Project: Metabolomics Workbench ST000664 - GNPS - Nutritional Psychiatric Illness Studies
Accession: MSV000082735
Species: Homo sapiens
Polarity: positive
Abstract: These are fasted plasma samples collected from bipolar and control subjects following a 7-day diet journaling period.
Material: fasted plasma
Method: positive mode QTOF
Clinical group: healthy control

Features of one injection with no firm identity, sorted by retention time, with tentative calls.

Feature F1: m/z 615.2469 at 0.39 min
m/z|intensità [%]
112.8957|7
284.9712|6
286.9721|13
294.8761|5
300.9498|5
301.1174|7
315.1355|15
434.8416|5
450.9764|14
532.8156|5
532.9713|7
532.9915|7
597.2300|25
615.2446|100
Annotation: Composition C33H35N4O8+; not identified further. A better scan would help confirm this.

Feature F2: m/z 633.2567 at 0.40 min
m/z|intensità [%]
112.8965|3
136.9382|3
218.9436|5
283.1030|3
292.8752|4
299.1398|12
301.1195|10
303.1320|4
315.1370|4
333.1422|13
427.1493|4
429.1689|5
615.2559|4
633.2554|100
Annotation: Best ion formula, uncertain: C33H37N4O9+.
Assigned peaks: m/z 299.1398 C17H19N2O3+; m/z 301.1195 C16H17N2O4+; m/z 303.1320 C11H19N4O6+; m/z 633.2554 C33H37N4O9+ (precursor)

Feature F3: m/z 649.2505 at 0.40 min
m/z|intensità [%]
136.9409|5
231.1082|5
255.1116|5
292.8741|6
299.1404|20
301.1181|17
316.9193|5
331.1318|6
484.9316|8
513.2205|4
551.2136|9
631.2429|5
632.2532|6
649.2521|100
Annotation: Ion C33H37N4O10+, likely [M+H]+ of C33H36N4O10; structure open. A better scan would help confirm this.
Assigned peaks: m/z 231.1082 C8H15N4O4+; m/z 299.1404 C17H19N2O3+; m/z 301.1181 C16H17N2O4+; m/z 551.2136 C28H31N4O8+; m/z 631.2429 C33H35N4O9+; m/z 632.2532 C33H36N4O9+•; m/z 649.2521 C33H37N4O10+ (precursor)

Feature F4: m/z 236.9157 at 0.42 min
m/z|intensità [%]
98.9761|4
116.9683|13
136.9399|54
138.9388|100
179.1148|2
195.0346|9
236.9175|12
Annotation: Reads as inorganic or metal-containing ion. A better scan would help confirm this.

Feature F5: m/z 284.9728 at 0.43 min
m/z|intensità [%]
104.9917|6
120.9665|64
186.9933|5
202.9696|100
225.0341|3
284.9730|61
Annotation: Reads as inorganic or metal-containing ion.

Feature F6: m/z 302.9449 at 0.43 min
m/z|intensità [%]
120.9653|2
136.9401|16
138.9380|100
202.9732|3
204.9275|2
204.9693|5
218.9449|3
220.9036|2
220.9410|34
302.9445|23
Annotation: Reads as inorganic or metal-containing ion.

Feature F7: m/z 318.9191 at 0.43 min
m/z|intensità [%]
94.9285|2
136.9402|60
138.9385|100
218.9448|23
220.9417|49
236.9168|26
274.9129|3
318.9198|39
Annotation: Reads as inorganic or metal-containing ion.

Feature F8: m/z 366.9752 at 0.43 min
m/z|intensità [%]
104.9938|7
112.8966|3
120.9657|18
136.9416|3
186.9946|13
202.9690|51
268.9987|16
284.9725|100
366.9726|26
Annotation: Reads as inorganic or metal-containing ion.

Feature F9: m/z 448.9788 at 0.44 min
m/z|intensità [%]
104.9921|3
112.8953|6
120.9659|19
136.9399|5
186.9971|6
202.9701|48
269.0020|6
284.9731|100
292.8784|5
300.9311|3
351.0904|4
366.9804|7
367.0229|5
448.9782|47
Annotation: Reads as inorganic or metal-containing ion.

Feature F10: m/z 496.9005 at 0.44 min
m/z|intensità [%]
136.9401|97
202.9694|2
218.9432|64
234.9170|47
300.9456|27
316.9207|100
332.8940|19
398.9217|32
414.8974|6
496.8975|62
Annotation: Reads as inorganic or metal-containing ion.

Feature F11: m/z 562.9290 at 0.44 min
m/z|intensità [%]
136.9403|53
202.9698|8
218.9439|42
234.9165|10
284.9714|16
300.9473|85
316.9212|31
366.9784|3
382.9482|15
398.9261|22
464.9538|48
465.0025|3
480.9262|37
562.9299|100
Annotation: Reads as inorganic or metal-containing ion.

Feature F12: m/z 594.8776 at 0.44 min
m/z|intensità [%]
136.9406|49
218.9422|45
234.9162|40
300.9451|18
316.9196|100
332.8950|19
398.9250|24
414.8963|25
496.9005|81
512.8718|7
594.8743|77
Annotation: Reads as inorganic or metal-containing ion.

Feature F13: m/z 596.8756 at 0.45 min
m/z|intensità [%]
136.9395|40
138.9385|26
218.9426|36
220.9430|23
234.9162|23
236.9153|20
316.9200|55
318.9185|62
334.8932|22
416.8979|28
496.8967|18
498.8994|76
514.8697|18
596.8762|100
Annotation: Reads as inorganic or metal-containing ion.

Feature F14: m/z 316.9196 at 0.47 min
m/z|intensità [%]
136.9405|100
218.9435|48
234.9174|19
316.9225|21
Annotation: Reads as salt cluster ion (C4H9O8PNaK2+).

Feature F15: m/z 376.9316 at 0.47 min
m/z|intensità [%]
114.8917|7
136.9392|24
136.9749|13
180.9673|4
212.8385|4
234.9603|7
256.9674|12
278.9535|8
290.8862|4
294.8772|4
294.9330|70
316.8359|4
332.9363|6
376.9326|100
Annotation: Reads as inorganic or metal-containing ion.

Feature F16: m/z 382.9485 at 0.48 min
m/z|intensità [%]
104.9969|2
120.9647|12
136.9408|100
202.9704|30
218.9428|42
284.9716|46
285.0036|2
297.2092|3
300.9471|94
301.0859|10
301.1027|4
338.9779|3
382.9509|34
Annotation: Reads as inorganic or metal-containing ion.

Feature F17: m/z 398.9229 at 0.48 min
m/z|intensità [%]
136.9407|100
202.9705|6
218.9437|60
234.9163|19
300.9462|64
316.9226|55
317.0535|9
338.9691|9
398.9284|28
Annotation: Reads as inorganic or metal-containing ion.

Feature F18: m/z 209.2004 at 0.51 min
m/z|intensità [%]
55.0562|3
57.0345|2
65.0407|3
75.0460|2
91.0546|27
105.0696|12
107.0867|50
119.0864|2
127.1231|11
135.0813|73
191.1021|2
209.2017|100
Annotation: Best ion formula, uncertain: C13H25N2+.
Assigned peaks: m/z 91.0546 C7H7+; m/z 105.0696 C8H9+; m/z 107.0867 C8H11+; m/z 127.1231 C7H15N2+; m/z 209.2017 C13H25N2+ (precursor)

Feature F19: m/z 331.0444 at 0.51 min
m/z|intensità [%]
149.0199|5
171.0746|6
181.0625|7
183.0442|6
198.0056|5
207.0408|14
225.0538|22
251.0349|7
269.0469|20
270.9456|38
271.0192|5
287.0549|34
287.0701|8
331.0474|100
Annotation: Best ion formula, uncertain: C16H11O8+. A better scan would help confirm this.

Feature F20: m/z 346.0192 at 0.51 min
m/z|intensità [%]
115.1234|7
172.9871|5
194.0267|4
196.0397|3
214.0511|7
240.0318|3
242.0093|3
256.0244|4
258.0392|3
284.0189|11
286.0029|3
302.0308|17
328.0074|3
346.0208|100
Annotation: Reads as metal adduct ion.

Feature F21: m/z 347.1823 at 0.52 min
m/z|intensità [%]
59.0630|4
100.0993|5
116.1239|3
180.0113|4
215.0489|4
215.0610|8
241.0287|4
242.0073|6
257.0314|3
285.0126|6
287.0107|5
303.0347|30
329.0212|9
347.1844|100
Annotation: No annotation.

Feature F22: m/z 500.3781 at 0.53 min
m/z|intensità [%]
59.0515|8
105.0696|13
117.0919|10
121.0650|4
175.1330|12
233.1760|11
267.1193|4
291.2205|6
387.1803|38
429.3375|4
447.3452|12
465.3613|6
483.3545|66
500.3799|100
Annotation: [M+NH4]+ of C24H50O9; best candidate, uncertain: PPG (8), CC(O)COC(C)COC(C)COC(C)COC(C)COC(C)COC(C)COC(C)CO.
Assigned peaks: m/z 105.0696 C8H9+; m/z 117.0919 C6H13O2+; m/z 121.0650 C8H9O+; m/z 175.1330 C9H19O3+; m/z 233.1760 C12H25O4+; m/z 483.3545 C24H51O9+; m/z 500.3799 C24H54NO9+ (precursor)
Chance of each structure for C24H50O9 [M+NH4]+: 0.69 PPG (8), CC(O)COC(C)COC(C)COC(C)COC(C)COC(C)COC(C)COC(C)CO; 0.08 CC(O)COC(C)COC(C)COC(C)COCC(C)OCC(C)OCC(C)OCC(C)O; 0.04 OCCCOCCCOCCCOCCCOCCCOCCCOCCCOCCCO; 0.19 not listed

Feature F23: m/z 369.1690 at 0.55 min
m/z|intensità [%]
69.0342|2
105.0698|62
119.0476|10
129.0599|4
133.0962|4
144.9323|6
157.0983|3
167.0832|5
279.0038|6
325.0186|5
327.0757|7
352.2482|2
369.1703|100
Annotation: Best ion formula, uncertain: C22H25O5+. Another ion of the same compound would help confirm this.
Assigned peaks: m/z 105.0698 C8H9+; m/z 369.1703 C22H25O5+ (precursor)

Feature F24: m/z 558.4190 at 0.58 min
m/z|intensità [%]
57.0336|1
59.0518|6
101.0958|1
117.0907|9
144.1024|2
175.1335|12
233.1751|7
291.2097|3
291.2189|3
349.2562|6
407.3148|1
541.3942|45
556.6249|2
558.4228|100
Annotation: [M+NH4]+ of C27H56O10; best candidate, uncertain: PPG (9), CC(O)COC(C)COC(C)COC(C)COC(C)COC(C)COC(C)COC(C)COC(C)CO.
Assigned peaks: m/z 117.0907 C6H13O2+; m/z 175.1335 C9H19O3+; m/z 233.1751 C12H25O4+; m/z 291.2097 C22H27+; m/z 291.2189 C15H31O5+; m/z 541.3942 C27H57O10+; m/z 558.4228 C27H60NO10+ (precursor)
Chance of each structure for C27H56O10 [M+NH4]+: 0.66 PPG (9), CC(O)COC(C)COC(C)COC(C)COC(C)COC(C)COC(C)COC(C)COC(C)CO; 0.34 not listed

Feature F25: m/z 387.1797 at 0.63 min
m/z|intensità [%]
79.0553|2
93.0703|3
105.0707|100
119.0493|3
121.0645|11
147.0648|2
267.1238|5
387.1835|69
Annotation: [M+H]+ of C22H26O6; best candidate, uncertain: Cc1ccc(C2OC3COC(c4ccc(C)cc4)OC3C(C(O)CO)O2)cc1.
Assigned peaks: m/z 105.0707 C8H9+; m/z 121.0645 C8H9O+; m/z 267.1238 C14H19O5+; m/z 387.1835 C22H27O6+ (precursor)
Chance of each structure for C22H26O6 [M+H]+: 0.50 Cc1ccc(C2OC3COC(c4ccc(C)cc4)OC3C(C(O)CO)O2)cc1; 0.05 Cc1ccc(C2OCC(C3OC(c4ccc(C)cc4)OC3C(O)CO)O2)cc1; 0.04 Cc1ccc(C2OCC(C(O)C(O)C3COC(c4ccc(C)cc4)O3)O2)cc1; 0.41 not listed

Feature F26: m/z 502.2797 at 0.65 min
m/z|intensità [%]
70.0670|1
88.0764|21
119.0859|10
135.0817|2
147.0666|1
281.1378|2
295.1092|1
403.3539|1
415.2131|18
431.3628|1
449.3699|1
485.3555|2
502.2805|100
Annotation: Fragments with one fitting formula: 135.0817 C9H11O+, 119.0859 C9H11+, 88.0764 C4H10NO+. Candidate ion formulas, none certain: C28H40NO7+ 0.41.

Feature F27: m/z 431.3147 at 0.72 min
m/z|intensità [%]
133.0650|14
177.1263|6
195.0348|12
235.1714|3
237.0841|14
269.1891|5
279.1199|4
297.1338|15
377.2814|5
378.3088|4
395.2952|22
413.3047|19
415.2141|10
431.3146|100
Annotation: [M+H]+ of C27H42O4; best candidate, uncertain: CC(CCCC(C)C1CCC2C3C(O)CC4=CC(=O)CCC4(C)C3CCC12C)C(=O)O.

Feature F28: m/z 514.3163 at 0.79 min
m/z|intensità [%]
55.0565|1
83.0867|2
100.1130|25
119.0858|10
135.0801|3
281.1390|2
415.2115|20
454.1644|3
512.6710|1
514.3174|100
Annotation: Fragments with one fitting formula: 119.0858 C9H11+, 100.1130 C6H14N+, 83.0867 C6H11+. Candidate ion formulas, none certain: C30H44NO6+ 0.45.

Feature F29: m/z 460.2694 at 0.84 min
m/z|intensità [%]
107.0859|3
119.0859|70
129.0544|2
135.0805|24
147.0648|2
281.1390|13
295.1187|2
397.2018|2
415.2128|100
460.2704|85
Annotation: Best ion formula, uncertain: C26H38NO6+.
Assigned peaks: m/z 119.0859 C9H11+; m/z 135.0805 C9H11O+; m/z 281.1390 C15H21O5+; m/z 415.2128 C24H31O6+; m/z 460.2704 C26H38NO6+ (precursor)
